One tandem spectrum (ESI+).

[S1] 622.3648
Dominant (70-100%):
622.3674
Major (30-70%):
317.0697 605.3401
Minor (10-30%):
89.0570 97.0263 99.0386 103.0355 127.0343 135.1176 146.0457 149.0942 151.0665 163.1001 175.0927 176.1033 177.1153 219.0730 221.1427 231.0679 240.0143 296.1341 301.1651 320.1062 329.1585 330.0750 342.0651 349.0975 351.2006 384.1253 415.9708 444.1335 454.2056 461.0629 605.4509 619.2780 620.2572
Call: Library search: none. No formula scored well. Neutral losses: NH3 to 605.3401. Fragments with one fitting formula: 135.1176 C10H15+. Observed at 156 s.

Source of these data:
Sample origin: Citrus sinensis
Mass spectrometer: maXis 4G
Sample: extract: ethanol (100%); material: leaf
Study: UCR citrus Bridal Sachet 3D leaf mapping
Keywords: citrus, orange, HLB, greening, leaf
